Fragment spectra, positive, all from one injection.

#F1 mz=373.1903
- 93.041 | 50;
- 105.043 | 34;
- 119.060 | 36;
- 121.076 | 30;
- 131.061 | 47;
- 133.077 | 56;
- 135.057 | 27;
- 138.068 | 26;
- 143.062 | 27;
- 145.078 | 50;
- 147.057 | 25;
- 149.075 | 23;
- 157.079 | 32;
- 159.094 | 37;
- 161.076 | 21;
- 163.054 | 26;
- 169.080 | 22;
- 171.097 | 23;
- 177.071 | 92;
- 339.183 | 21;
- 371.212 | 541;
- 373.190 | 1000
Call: Fragments with one fitting formula: 119.060 C7H7N2+. Observed at 4.7 min.

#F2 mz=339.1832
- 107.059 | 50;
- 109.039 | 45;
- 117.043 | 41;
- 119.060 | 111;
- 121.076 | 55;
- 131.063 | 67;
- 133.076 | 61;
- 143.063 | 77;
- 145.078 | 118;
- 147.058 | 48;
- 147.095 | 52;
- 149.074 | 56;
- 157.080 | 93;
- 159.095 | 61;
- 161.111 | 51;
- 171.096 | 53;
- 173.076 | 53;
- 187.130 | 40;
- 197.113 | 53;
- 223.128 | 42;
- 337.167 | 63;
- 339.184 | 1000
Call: Fragments with one fitting formula: 119.060 C7H7N2+. Observed at 4.7 min.

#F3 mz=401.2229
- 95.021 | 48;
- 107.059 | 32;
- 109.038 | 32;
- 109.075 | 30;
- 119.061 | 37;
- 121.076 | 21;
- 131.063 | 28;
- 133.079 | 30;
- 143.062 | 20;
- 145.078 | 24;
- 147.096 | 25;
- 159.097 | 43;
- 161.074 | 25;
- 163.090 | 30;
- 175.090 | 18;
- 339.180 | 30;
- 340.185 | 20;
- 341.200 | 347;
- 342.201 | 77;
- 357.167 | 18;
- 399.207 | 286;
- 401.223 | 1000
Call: Fragments with one fitting formula: 119.061 C7H7N2+. Observed at 4.9 min.

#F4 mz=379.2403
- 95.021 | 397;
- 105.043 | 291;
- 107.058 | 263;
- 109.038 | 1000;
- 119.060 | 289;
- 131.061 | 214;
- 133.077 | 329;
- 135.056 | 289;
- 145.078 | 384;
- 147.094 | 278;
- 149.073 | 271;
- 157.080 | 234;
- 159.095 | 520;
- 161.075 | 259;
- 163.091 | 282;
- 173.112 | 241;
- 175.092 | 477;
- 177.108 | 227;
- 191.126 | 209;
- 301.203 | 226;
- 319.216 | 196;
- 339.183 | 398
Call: Fragments with one fitting formula: 119.060 C7H7N2+. Observed at 4.9 min.

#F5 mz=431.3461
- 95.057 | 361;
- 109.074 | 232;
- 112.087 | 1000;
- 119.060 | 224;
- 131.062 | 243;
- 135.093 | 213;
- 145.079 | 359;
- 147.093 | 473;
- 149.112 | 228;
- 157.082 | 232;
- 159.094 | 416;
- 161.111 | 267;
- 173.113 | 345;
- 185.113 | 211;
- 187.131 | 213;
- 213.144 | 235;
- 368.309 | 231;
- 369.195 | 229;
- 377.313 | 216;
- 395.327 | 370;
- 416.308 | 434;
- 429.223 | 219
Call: Neutral losses: 3 H2O to 377.313. Fragments with one fitting formula: 112.087 C5H10N3+. Observed at 4.9 min.

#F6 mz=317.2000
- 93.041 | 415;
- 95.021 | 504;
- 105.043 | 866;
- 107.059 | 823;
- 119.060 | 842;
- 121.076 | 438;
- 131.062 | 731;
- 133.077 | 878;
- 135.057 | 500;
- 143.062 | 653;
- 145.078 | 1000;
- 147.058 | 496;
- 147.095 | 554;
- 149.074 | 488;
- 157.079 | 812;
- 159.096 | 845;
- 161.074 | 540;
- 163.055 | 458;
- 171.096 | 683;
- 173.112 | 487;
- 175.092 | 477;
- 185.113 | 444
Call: Fragments with one fitting formula: 119.060 C7H7N2+. Observed at 5.1 min.

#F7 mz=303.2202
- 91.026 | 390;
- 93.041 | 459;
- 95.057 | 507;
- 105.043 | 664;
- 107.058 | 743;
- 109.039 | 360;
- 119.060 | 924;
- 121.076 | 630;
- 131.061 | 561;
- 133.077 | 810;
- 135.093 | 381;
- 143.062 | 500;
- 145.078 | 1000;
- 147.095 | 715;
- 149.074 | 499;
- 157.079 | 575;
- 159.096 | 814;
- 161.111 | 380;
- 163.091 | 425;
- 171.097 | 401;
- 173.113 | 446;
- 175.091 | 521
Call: No annotation. Observed at 5.1 min.

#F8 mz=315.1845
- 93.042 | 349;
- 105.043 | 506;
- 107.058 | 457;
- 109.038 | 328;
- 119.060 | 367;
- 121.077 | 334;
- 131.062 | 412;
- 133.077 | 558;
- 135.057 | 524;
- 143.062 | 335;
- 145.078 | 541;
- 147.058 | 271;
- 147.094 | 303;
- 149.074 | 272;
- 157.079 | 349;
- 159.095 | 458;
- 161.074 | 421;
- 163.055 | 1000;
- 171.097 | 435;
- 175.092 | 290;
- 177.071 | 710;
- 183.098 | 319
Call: Fragments with one fitting formula: 163.055 C13H7+, 119.060 C7H7N2+. Observed at 5.2 min.

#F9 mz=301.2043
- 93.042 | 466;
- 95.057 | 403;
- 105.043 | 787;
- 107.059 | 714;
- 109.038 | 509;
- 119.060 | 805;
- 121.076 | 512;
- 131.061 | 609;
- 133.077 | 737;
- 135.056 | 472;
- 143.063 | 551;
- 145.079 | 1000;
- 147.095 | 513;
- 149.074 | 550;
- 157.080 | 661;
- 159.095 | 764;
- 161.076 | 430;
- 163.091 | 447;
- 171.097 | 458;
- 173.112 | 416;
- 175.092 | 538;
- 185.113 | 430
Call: No annotation. Observed at 5.3 min.

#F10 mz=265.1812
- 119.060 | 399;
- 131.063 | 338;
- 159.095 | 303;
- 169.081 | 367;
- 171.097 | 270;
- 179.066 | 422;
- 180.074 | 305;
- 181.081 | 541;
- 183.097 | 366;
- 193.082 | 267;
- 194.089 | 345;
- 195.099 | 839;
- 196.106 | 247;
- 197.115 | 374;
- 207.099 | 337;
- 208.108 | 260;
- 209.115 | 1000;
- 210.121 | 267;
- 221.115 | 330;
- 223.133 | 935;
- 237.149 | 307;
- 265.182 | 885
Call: Neutral losses: C2H4 to 237.149, C3H6 to 223.133. Observed at 5.4 min.

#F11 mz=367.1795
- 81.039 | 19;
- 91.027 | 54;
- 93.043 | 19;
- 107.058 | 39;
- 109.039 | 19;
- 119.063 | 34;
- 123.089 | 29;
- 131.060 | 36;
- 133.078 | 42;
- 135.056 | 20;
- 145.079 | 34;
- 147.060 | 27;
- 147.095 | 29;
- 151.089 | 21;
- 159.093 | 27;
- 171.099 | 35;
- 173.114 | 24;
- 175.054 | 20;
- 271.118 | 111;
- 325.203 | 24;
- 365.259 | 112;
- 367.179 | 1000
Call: Fragments with one fitting formula: 109.039 C5H5N2O+. Observed at 5.4 min.

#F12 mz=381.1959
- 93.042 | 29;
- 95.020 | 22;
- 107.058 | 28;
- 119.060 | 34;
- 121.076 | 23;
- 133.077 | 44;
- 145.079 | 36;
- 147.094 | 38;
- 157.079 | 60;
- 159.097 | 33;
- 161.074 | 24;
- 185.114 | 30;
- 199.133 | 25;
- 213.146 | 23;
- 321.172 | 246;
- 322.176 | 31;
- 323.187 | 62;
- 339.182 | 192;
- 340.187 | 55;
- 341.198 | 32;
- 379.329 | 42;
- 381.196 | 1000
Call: Tentative composition C19H22FN8+. This scan alone may not settle the call. Observed at 5.5 min.

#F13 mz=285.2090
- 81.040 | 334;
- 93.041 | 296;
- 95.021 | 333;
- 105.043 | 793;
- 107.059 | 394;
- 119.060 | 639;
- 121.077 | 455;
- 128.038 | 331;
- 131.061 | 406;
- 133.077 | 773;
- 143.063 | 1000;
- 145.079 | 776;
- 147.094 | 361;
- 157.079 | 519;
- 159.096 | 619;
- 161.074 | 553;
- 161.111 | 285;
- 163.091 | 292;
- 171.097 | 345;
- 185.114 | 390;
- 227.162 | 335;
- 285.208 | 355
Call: No annotation. Observed at 5.5 min.

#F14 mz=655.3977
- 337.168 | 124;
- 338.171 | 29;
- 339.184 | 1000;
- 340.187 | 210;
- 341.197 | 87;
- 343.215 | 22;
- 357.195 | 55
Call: The ion is C40H56NaO6+. Observed at 5.5 min.

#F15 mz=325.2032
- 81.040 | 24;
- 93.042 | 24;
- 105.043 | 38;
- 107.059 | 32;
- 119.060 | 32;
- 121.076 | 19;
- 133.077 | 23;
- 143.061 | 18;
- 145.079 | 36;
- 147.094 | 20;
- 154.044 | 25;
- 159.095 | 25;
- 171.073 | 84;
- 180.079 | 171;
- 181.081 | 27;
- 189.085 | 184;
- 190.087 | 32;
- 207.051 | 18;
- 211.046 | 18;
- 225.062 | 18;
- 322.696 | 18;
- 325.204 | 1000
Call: Unassigned. Observed at 5.5 min.

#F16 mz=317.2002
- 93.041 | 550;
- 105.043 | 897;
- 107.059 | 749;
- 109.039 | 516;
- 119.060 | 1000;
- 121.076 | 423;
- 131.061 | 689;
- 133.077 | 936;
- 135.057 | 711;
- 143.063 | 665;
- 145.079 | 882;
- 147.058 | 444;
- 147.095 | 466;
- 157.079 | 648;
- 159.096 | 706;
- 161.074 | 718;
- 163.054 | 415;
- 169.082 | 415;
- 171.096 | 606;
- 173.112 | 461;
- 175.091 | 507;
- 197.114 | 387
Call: Fragments with one fitting formula: 119.060 C7H7N2+. Observed at 5.7 min.

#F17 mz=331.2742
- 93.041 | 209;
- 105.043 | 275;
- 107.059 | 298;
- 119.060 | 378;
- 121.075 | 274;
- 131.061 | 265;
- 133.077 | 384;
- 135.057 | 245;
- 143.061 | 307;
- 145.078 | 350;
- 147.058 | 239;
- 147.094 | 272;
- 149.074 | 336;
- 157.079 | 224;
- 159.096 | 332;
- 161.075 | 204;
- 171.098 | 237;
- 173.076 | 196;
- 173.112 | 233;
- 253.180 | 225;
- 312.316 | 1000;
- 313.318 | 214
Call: Fragments with one fitting formula: 119.060 C7H7N2+. Observed at 5.8 min.

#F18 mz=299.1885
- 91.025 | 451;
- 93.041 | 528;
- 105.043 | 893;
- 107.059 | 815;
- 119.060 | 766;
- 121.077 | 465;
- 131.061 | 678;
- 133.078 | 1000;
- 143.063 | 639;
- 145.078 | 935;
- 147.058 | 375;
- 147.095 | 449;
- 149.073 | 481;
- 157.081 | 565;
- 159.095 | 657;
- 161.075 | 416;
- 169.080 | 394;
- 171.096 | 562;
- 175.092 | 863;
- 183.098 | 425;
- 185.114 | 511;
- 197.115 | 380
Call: Unknown. Observed at 5.8 min.

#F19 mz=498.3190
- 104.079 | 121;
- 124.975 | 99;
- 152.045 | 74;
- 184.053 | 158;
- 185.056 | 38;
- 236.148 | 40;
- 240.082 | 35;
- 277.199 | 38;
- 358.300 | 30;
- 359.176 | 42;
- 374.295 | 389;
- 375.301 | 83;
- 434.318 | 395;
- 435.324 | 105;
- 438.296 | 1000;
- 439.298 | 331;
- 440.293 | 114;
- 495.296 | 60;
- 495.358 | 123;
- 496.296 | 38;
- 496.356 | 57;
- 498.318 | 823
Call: Neutral losses: C2H4O2 to 438.296. Fragments with one fitting formula: 152.045 C6H6N3O2+. Observed at 5.9 min.

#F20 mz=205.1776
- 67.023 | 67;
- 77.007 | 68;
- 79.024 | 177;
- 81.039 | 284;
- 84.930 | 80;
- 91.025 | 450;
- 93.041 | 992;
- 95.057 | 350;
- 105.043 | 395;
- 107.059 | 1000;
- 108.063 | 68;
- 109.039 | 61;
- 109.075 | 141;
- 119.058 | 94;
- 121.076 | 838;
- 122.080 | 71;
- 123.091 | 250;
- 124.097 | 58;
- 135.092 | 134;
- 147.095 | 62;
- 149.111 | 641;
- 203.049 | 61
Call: No confident match or formula. Observed at 5.9 min.

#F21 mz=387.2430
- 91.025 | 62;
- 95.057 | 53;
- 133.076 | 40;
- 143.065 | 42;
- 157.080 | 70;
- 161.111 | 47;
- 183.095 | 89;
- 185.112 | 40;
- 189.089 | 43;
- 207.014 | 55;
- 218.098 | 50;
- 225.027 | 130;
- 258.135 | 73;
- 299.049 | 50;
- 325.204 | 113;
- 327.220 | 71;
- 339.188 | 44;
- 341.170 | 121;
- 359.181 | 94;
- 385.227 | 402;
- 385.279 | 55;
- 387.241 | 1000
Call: Neutral losses: C2H4O2 to 327.220. Observed at 6.0 min.

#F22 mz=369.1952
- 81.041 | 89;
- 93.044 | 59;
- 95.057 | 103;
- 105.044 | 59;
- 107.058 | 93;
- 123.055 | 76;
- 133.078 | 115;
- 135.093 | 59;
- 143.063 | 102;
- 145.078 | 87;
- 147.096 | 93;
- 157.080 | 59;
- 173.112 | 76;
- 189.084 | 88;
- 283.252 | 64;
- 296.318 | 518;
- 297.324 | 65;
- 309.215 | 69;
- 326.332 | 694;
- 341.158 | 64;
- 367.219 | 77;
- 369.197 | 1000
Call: Fragments with one fitting formula: 105.044 C6H5N2+. Observed at 6.0 min.

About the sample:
Organism: Sarcophyton glaucum
Mass spectrometer: maXis
Study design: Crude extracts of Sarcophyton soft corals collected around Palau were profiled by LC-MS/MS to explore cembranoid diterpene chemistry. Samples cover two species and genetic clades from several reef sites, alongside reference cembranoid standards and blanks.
Extract: dichloromethane-methanol (1:1)
Latitude and longitude as deposited: 7.08 N, 134.26 E
Material: soft coral crude extract
Strain: S. glaucum clade D
Method: C18 reverse phase, ESI positive, maXis
Setting: Turtle Cove
Dataset: Sarcophyton coral samples from Palau
MassIVE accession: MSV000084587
